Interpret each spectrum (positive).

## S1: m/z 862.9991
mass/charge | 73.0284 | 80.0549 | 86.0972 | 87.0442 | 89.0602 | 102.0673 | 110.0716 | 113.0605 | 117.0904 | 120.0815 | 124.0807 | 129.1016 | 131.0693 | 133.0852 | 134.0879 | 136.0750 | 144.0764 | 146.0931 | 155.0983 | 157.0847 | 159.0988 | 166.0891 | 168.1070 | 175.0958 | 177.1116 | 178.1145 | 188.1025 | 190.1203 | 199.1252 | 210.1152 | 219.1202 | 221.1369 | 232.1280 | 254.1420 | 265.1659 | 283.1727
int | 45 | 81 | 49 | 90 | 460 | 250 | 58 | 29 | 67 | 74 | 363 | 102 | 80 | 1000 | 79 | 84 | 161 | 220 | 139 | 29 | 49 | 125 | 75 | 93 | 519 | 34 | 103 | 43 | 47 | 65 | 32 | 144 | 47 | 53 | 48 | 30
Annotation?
Fragments with one fitting formula: 89.0602 C4H9O2+, 87.0442 C4H7O2+. Often a marker: 89.0602 (polyethylene glycol unit); isomers are possible. It comes off at 4.8 min.

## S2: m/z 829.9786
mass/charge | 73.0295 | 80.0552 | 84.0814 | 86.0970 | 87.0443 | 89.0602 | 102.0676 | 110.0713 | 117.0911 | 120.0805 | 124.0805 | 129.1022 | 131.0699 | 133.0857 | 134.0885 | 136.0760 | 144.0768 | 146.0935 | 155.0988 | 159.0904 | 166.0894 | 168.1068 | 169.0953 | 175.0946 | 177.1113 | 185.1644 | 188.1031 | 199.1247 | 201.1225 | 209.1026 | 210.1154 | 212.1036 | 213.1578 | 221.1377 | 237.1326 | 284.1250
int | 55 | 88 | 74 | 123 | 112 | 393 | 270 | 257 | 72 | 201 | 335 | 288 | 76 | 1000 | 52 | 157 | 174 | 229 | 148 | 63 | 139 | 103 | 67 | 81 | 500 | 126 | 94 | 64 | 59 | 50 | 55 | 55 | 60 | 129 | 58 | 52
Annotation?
Fragments with one fitting formula: 117.0911 C6H13O2+, 89.0602 C4H9O2+, 87.0443 C4H7O2+, 86.0970 C5H12N+, 84.0814 C5H10N+. Often a marker: 89.0602 (polyethylene glycol unit); isomers are possible. It comes off at 4.8 min.

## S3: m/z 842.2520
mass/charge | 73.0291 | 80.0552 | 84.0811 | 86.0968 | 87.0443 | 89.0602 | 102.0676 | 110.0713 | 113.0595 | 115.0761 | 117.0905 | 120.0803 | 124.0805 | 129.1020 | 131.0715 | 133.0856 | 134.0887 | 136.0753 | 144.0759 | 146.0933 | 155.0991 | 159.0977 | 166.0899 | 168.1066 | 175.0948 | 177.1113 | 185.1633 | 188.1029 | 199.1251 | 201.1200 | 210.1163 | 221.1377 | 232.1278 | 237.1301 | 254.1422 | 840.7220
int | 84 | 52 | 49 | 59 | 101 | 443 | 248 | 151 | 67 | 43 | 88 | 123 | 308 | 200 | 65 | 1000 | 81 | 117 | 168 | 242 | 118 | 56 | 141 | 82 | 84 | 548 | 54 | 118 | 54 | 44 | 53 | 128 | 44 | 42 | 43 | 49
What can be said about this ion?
Fragments with one fitting formula: 144.0759 C5H10N3O2+, 89.0602 C4H9O2+, 87.0443 C4H7O2+, 86.0968 C5H12N+, 73.0291 C3H5O2+. Often a marker: 89.0602 (polyethylene glycol unit); isomers are possible. It comes off at 4.8 min.

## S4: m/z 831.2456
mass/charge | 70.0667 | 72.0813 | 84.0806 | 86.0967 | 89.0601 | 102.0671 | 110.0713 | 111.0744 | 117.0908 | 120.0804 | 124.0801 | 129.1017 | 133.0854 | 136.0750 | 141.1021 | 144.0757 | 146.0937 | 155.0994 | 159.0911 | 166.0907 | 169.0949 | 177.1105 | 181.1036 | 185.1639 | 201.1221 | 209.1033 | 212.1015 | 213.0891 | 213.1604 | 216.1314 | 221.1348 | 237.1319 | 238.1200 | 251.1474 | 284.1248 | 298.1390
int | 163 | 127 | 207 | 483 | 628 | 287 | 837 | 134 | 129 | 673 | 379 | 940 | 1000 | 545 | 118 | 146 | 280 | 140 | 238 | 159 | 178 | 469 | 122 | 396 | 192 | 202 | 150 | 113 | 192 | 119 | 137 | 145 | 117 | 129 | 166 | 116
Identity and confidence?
Fragments with one fitting formula: 144.0757 C5H10N3O2+, 89.0601 C4H9O2+, 86.0967 C5H12N+, 84.0806 C5H10N+, 72.0813 C4H10N+. Often a marker: 89.0601 (polyethylene glycol unit), 86.0967 (leucine or isoleucine immonium), 84.0806 (lysine or pipecolate immonium); isomers are possible. It comes off at 4.8 min.

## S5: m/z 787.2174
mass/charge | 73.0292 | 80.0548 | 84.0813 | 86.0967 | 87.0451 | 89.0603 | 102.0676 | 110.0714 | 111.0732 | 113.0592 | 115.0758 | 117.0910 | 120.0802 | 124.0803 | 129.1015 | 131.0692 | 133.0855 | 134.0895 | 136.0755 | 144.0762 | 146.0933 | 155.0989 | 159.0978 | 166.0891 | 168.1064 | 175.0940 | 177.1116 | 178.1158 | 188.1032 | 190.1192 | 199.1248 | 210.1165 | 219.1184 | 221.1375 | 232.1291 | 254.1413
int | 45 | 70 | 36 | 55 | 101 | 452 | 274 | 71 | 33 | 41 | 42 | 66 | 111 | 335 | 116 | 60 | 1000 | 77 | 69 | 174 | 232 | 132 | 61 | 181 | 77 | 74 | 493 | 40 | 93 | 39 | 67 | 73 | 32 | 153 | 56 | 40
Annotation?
Fragments with one fitting formula: 89.0603 C4H9O2+, 86.0967 C5H12N+. Often a marker: 89.0603 (polyethylene glycol unit); isomers are possible. It comes off at 4.8 min.

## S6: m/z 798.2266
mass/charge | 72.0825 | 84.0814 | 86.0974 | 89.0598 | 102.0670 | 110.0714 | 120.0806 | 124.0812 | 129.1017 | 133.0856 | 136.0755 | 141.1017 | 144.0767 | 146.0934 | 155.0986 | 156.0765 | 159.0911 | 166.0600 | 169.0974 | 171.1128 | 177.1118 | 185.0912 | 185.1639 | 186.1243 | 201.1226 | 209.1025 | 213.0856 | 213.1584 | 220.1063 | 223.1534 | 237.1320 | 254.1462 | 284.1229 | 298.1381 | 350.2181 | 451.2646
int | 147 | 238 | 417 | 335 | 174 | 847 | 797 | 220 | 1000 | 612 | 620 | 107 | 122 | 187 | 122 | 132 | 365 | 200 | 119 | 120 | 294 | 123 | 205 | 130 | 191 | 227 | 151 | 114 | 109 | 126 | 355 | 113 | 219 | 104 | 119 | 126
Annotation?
Fragments with one fitting formula: 89.0598 C4H9O2+, 84.0814 C5H10N+. Often a marker: 89.0598 (polyethylene glycol unit), 84.0814 (lysine or pipecolate immonium); isomers are possible. It comes off at 4.8 min.

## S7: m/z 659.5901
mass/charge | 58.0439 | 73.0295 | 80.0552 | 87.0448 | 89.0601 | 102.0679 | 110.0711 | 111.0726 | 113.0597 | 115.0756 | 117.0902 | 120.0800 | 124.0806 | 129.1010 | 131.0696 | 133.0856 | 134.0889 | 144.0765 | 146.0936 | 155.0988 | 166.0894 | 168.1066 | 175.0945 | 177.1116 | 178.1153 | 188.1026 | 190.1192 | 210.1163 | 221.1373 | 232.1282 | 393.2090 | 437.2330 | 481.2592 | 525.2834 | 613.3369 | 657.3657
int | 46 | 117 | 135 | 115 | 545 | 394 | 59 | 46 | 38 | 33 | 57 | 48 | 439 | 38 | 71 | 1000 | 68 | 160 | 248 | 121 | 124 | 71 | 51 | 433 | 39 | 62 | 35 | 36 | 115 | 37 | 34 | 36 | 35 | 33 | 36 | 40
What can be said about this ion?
Fragments with one fitting formula: 89.0601 C4H9O2+, 87.0448 C4H7O2+. Often a marker: 89.0601 (polyethylene glycol unit); isomers are possible. It comes off at 4.8 min.

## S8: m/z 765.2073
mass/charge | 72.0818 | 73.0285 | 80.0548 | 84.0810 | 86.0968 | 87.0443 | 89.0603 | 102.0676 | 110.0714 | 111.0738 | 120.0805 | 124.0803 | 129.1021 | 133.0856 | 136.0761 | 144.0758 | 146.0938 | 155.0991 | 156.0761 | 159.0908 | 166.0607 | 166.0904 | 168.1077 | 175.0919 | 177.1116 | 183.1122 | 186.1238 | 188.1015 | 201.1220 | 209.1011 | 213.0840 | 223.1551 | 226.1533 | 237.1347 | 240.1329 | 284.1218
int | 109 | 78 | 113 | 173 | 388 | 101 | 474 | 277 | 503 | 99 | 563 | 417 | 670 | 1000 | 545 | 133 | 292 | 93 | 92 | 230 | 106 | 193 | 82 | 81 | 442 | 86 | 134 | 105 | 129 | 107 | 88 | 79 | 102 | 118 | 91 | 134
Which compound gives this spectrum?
Fragments with one fitting formula: 144.0758 C5H10N3O2+, 89.0603 C4H9O2+, 87.0443 C4H7O2+, 86.0968 C5H12N+, 84.0810 C5H10N+, 73.0285 C3H5O2+. Often a marker: 89.0603 (polyethylene glycol unit), 86.0968 (leucine or isoleucine immonium), 84.0810 (lysine or pipecolate immonium); isomers are possible. It comes off at 4.8 min.

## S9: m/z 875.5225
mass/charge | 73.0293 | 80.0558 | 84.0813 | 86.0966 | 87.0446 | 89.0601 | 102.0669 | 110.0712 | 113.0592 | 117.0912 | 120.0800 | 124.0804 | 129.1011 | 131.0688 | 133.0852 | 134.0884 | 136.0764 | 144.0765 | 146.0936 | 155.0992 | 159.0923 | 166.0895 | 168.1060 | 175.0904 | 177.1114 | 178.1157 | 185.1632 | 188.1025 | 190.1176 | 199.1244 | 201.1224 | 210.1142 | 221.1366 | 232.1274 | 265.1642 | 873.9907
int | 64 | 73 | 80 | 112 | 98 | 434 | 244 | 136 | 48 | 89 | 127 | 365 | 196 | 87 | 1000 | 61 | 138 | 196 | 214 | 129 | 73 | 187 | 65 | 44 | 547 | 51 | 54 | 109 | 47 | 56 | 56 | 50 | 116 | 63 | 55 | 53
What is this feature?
Fragments with one fitting formula: 117.0912 C6H13O2+, 89.0601 C4H9O2+, 87.0446 C4H7O2+, 86.0966 C5H12N+, 84.0813 C5H10N+, 73.0293 C3H5O2+. Often a marker: 89.0601 (polyethylene glycol unit); isomers are possible. It comes off at 4.8 min.

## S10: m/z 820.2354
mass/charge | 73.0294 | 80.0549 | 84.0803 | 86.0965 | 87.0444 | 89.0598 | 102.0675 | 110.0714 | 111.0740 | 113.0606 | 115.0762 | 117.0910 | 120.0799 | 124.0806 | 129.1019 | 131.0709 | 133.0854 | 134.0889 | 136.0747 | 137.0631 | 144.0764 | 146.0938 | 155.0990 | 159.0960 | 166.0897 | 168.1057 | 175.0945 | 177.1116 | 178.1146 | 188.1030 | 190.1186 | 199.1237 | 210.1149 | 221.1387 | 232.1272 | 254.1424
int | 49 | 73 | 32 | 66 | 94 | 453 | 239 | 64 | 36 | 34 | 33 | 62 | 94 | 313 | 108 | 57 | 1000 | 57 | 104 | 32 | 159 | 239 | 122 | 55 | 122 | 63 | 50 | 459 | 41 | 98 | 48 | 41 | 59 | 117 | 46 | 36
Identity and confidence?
Fragments with one fitting formula: 89.0598 C4H9O2+, 87.0444 C4H7O2+, 86.0965 C5H12N+. Often a marker: 89.0598 (polyethylene glycol unit); isomers are possible. It comes off at 4.8 min.

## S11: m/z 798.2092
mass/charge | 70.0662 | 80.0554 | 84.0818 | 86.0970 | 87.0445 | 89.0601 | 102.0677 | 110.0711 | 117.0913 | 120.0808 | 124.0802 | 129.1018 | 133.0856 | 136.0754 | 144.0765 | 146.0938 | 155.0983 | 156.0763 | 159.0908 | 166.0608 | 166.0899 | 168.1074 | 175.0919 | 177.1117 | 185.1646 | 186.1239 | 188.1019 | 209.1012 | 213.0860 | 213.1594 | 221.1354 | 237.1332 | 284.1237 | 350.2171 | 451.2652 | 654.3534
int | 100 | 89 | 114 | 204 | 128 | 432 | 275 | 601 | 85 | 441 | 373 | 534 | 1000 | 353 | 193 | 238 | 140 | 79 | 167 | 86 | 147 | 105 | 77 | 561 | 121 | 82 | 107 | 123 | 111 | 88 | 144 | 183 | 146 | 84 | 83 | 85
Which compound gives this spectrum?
Fragments with one fitting formula: 117.0913 C6H13O2+, 89.0601 C4H9O2+, 87.0445 C4H7O2+, 86.0970 C5H12N+. Often a marker: 89.0601 (polyethylene glycol unit), 86.0970 (leucine or isoleucine immonium); isomers are possible. It comes off at 4.8 min.

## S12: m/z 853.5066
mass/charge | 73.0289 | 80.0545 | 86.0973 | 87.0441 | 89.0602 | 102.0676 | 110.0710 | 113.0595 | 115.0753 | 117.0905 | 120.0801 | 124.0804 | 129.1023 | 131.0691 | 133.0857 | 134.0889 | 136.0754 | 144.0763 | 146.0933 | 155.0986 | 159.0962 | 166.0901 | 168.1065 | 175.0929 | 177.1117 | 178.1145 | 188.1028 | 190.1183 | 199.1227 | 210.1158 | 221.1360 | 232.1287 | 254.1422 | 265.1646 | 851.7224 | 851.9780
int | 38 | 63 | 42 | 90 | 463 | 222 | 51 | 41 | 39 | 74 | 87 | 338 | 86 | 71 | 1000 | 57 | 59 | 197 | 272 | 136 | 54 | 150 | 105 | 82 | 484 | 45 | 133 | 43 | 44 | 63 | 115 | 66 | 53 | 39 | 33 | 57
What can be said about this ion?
Fragments with one fitting formula: 89.0602 C4H9O2+, 87.0441 C4H7O2+. Often a marker: 89.0602 (polyethylene glycol unit); isomers are possible. It comes off at 4.8 min.

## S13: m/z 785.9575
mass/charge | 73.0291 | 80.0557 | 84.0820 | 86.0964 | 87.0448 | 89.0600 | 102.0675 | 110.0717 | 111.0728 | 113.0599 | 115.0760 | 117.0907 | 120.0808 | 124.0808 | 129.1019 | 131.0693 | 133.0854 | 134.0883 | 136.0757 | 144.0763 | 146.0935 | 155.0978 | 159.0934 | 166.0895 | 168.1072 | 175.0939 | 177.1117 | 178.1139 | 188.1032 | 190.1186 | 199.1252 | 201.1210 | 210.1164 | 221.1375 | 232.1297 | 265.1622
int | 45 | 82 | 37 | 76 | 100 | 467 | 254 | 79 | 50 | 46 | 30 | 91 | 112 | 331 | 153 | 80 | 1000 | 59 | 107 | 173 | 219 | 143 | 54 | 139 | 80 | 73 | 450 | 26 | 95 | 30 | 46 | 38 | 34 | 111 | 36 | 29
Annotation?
Fragments with one fitting formula: 89.0600 C4H9O2+, 87.0448 C4H7O2+, 86.0964 C5H12N+. Often a marker: 89.0600 (polyethylene glycol unit); isomers are possible. It comes off at 4.8 min.

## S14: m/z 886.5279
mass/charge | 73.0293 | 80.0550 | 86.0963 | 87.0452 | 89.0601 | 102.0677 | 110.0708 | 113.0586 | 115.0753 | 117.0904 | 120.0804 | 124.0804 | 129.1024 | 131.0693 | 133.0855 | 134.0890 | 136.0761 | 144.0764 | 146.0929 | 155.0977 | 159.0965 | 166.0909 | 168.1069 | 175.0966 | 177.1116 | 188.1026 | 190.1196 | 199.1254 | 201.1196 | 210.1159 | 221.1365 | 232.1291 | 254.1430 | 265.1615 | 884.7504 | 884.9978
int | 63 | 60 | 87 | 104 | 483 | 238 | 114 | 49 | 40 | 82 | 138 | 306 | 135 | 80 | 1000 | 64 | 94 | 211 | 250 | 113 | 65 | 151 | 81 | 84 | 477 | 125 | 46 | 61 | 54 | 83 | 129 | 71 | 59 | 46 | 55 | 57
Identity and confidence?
Fragments with one fitting formula: 89.0601 C4H9O2+, 86.0963 C5H12N+, 73.0293 C3H5O2+. Often a marker: 89.0601 (polyethylene glycol unit); isomers are possible. It comes off at 4.8 min.

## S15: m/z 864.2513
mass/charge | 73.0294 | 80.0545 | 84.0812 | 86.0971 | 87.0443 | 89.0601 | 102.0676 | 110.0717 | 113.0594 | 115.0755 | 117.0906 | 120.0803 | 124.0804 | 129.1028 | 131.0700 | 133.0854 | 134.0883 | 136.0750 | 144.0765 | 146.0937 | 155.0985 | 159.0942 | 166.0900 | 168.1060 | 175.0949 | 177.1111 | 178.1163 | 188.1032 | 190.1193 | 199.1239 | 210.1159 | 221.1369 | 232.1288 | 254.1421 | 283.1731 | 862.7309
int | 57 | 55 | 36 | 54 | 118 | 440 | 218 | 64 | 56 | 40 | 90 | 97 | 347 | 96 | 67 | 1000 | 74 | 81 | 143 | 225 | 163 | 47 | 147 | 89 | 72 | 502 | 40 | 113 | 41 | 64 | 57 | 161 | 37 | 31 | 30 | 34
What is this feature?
Fragments with one fitting formula: 89.0601 C4H9O2+, 87.0443 C4H7O2+, 86.0971 C5H12N+. Often a marker: 89.0601 (polyethylene glycol unit); isomers are possible. It comes off at 4.8 min.

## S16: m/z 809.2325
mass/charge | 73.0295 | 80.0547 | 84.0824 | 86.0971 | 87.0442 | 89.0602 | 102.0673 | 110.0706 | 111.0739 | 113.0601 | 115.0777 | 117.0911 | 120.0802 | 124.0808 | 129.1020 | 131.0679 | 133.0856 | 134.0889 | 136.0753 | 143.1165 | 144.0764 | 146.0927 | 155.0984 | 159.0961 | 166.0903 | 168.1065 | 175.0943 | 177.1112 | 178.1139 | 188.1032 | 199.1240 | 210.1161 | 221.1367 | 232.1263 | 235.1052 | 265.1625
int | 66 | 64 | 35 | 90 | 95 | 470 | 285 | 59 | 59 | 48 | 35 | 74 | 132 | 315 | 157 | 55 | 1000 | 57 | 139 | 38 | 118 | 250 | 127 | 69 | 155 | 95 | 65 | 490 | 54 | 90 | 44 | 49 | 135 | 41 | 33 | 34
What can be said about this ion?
Fragments with one fitting formula: 117.0911 C6H13O2+, 89.0602 C4H9O2+, 87.0442 C4H7O2+, 86.0971 C5H12N+. Often a marker: 89.0602 (polyethylene glycol unit); isomers are possible. It comes off at 4.8 min.

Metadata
Organism or sample type: Homo sapiens
Acquired on: impact
Sample: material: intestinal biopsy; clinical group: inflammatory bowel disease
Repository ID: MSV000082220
